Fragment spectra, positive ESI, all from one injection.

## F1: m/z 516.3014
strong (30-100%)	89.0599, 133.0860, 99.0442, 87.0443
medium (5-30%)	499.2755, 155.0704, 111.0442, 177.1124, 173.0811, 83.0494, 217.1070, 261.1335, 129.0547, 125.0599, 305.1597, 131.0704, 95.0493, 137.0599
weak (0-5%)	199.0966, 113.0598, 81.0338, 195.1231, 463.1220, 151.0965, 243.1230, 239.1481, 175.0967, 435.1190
Tentative composition C22H46NO12+. Retention 3.6 min.
Possible structures for C22H42O12 [M+NH4]+ (probability): OCCOCCOCCOCCOC1COC2C(OCCOCCOCCOCCO)COC12 (28%) | O=C(CCCCC(=O)OCCOCCOCCOCCO)OCCOCCOCCOCCO (6%) | OCCOCCOCCOCCOCCOC1COC2C(OCCOCCOCCO)COC12 (in silico) (3%) | something else (63%)
Assigned peaks: 499.2755 C22H43O12+ loss of NH3 | 261.1335 C12H21O6+ | 217.1070 C10H17O5+ | 199.0966 C10H15O4+ | 177.1124 C8H17O4+ | 173.0811 C8H13O4+ | 155.0704 C8H11O3+ | 137.0599 C8H9O2+ | 133.0860 C6H13O3+ | 131.0704 C6H11O3+ | 129.0547 C6H9O3+ | 125.0599 C7H9O2+ | 111.0442 C6H7O2+ | 99.0442 C5H7O2+ | 95.0493 C6H7O+ | 89.0599 C4H9O2+ | 87.0443 C4H7O2+ | 83.0494 C5H7O+

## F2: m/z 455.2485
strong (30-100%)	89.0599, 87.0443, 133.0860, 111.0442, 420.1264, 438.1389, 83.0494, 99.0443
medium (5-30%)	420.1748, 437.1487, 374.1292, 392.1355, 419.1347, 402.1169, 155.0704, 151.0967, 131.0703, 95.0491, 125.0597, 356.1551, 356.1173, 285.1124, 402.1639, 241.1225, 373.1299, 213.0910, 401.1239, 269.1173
Tentative composition C20H39O11+. Retention 3.7 min.
Possible structures for C20H38O11 [M+H]+ (probability): COCC1OC(OC2(COC)OC(COC)C(OC)C2OC)C(OC)C(OC)C1OC (20%) | Methyl cellulose, COCC1OC(OC2C(COC)OC(OC)C(OC)C2OC)C(OC)C(OC)C1OC (16%) | COCC1OC(OC2OC(COC)C(OC)C(OC)C2OC)C(OC)C(OC)C1OC (4%) | something else (60%)
Assigned peaks: 241.1225 C16H17O2+ | 213.0910 C14H13O2+ | 155.0704 C8H11O3+ | 151.0967 C6H15O4+ | 133.0860 C6H13O3+ | 131.0703 C6H11O3+ | 125.0597 C7H9O2+ | 111.0442 C6H7O2+ | 99.0443 C5H7O2+ | 95.0491 C6H7O+ | 89.0599 C4H9O2+ | 87.0443 C4H7O2+ | 83.0494 C5H7O+

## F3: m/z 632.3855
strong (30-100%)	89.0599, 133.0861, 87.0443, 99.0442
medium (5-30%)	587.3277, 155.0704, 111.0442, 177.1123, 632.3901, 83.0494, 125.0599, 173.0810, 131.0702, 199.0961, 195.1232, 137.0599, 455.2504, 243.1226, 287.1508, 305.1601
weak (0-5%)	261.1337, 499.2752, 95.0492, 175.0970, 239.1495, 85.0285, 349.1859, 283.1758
Tentative composition C28H58NO14+. Retention 4.1 min.
Assigned peaks: 632.3901 C28H58NO14+ precursor | 587.3277 C26H51O14+ loss of C2H7N | 499.2752 C22H43O12+ | 455.2504 C20H39O11+ | 305.1601 C14H25O7+ | 261.1337 C12H21O6+ | 243.1226 C12H19O5+ | 239.1495 C10H23O6+ | 199.0961 C10H15O4+ | 195.1232 C8H19O5+ | 177.1123 C8H17O4+ | 175.0970 C8H15O4+ | 173.0810 C8H13O4+ | 155.0704 C8H11O3+ | 137.0599 C8H9O2+ | 133.0861 C6H13O3+ | 131.0702 C6H11O3+ | 125.0599 C7H9O2+ | 111.0442 C6H7O2+ | 99.0442 C5H7O2+ | 95.0492 C6H7O+ | 89.0599 C4H9O2+ | 87.0443 C4H7O2+ | 85.0285 C4H5O2+ | 83.0494 C5H7O+

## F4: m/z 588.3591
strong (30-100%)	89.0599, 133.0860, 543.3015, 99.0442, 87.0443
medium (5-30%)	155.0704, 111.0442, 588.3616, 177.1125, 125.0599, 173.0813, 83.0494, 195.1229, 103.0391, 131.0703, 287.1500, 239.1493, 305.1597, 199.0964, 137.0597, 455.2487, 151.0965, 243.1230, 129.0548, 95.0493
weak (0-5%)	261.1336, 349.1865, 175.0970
C26H54NO13+; most likely C26H50O13 as [M+NH4]+. No structure assigned. Retention 4.1 min.
Assigned peaks: 588.3616 C26H54NO13+ precursor | 543.3015 C24H47O13+ loss of C2H7N | 455.2487 C20H39O11+ | 305.1597 C14H25O7+ | 287.1500 C14H23O6+ | 261.1336 C12H21O6+ | 243.1230 C12H19O5+ | 239.1493 C10H23O6+ | 199.0964 C10H15O4+ | 195.1229 C8H19O5+ | 177.1125 C8H17O4+ | 175.0970 C8H15O4+ | 173.0813 C8H13O4+ | 155.0704 C8H11O3+ | 151.0965 C6H15O4+ | 137.0597 C8H9O2+ | 133.0860 C6H13O3+ | 131.0703 C6H11O3+ | 129.0548 C6H9O3+ | 125.0599 C7H9O2+ | 111.0442 C6H7O2+ | 103.0391 C4H7O3+ | 99.0442 C5H7O2+ | 95.0493 C6H7O+ | 89.0599 C4H9O2+ | 87.0443 C4H7O2+ | 83.0494 C5H7O+

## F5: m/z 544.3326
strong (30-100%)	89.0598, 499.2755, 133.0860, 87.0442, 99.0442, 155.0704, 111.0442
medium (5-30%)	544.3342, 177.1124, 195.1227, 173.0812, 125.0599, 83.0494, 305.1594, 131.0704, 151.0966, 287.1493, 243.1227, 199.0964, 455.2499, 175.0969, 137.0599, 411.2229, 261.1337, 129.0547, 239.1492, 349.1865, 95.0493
Tentative composition C24H50NO12+. Retention 3.9 min.
Assigned peaks: 544.3342 C24H50NO12+ precursor | 499.2755 C22H43O12+ loss of C2H7N | 455.2499 C20H39O11+ loss of C4H11NO | 411.2229 C18H35O10+ | 287.1493 C14H23O6+ | 261.1337 C12H21O6+ | 243.1227 C12H19O5+ | 239.1492 C10H23O6+ | 199.0964 C10H15O4+ | 195.1227 C8H19O5+ | 177.1124 C8H17O4+ | 175.0969 C8H15O4+ | 173.0812 C8H13O4+ | 155.0704 C8H11O3+ | 151.0966 C6H15O4+ | 137.0599 C8H9O2+ | 133.0860 C6H13O3+ | 131.0704 C6H11O3+ | 129.0547 C6H9O3+ | 125.0599 C7H9O2+ | 111.0442 C6H7O2+ | 99.0442 C5H7O2+ | 95.0493 C6H7O+ | 89.0598 C4H9O2+ | 87.0442 C4H7O2+ | 83.0494 C5H7O+

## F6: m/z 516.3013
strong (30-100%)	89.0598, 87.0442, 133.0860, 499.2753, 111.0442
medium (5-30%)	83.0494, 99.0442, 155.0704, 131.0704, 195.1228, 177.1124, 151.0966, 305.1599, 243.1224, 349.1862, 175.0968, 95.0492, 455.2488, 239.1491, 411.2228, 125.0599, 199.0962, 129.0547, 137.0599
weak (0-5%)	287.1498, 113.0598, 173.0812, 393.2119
Tentative composition C22H46NO12+. Retention 4.0 min.
Possible structures for C22H42O12 [M+NH4]+ (probability): OCCOCCOCCOCCOC1COC2C(OCCOCCOCCOCCO)COC12 (28%) | O=C(CCCCC(=O)OCCOCCOCCOCCO)OCCOCCOCCOCCO (6%) | OCCOCCOCCOCCOCCOC1COC2C(OCCOCCOCCO)COC12 (in silico) (3%) | something else (63%)
Assigned peaks: 499.2753 C22H43O12+ loss of NH3 | 455.2488 C20H39O11+ loss of C2H7NO | 411.2228 C18H35O10+ | 243.1224 C12H19O5+ | 239.1491 C10H23O6+ | 199.0962 C10H15O4+ | 195.1228 C8H19O5+ | 177.1124 C8H17O4+ | 175.0968 C8H15O4+ | 173.0812 C8H13O4+ | 155.0704 C8H11O3+ | 151.0966 C6H15O4+ | 137.0599 C8H9O2+ | 133.0860 C6H13O3+ | 131.0704 C6H11O3+ | 129.0547 C6H9O3+ | 125.0599 C7H9O2+ | 113.0598 C6H9O2+ | 111.0442 C6H7O2+ | 99.0442 C5H7O2+ | 95.0492 C6H7O+ | 89.0598 C4H9O2+ | 87.0442 C4H7O2+ | 83.0494 C5H7O+

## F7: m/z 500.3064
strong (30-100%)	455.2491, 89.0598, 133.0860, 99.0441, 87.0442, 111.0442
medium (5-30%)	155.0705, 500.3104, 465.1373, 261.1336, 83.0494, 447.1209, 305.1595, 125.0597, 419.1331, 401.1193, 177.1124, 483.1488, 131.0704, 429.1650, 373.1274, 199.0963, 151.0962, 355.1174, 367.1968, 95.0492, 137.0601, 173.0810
Tentative composition C22H46NO11+. Retention 3.6 min.
Possible structures for C22H42O11 [M+NH4]+ (probability): CCOCCOCCOCCOC1COC2C(OCCOCCOCCOCCO)COC12 (in silico) (12%) | something else (88%)
Assigned peaks: 500.3104 C22H46NO11+ precursor | 455.2491 C20H39O11+ loss of C2H7N | 367.1968 C16H31O9+ | 261.1336 C12H21O6+ | 199.0963 C10H15O4+ | 177.1124 C8H17O4+ | 173.0810 C8H13O4+ | 155.0705 C8H11O3+ | 151.0962 C6H15O4+ | 137.0601 C8H9O2+ | 133.0860 C6H13O3+ | 131.0704 C6H11O3+ | 125.0597 C7H9O2+ | 111.0442 C6H7O2+ | 99.0441 C5H7O2+ | 95.0492 C6H7O+ | 89.0598 C4H9O2+ | 87.0442 C4H7O2+ | 83.0494 C5H7O+

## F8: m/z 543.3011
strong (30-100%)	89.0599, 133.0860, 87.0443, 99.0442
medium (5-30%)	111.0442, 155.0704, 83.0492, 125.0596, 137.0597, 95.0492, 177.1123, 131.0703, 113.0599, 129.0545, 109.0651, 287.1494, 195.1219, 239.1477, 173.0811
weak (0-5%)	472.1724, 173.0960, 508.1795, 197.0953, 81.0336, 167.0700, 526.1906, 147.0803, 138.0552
C24H47O13+; most likely C24H46O13 as [M+H]+. No structure assigned. Retention 4.1 min.
Possible structures for C24H46O13 [M+H]+ (probability): OCCOCCOCCOCCOCCOC1COC2C(OCCOCCOCCOCCO)COC12 (in silico) (9%) | O=C(O)CCCCC(=O)OCCOCCOCCOCCOCCOCCOCCOCCOCCO (4%) | something else (87%)
Assigned peaks: 287.1494 C14H23O6+ | 197.0953 C14H13O+ | 195.1219 C8H19O5+ | 177.1123 C8H17O4+ | 173.0960 C12H13O+ | 173.0811 C8H13O4+ | 167.0700 C9H11O3+ | 155.0704 C8H11O3+ | 147.0803 C10H11O+ | 137.0597 C8H9O2+ | 133.0860 C6H13O3+ | 131.0703 C6H11O3+ | 129.0545 C6H9O3+ | 125.0596 C7H9O2+ | 113.0599 C6H9O2+ | 111.0442 C6H7O2+ | 109.0651 C7H9O+ | 99.0442 C5H7O2+ | 95.0492 C6H7O+ | 89.0599 C4H9O2+ | 87.0443 C4H7O2+ | 83.0492 C5H7O+ | 81.0336 C5H5O+

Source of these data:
Source given for the study: Ocean Environmental Samples
Acquired on: Q Exactive
Study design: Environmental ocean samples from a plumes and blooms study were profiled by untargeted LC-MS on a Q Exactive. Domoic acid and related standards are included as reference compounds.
Method: Q Exactive LC-MS
Title: 220420 PlumesBlooms EnvMetabOrbi
Tags: Ocean
MassIVE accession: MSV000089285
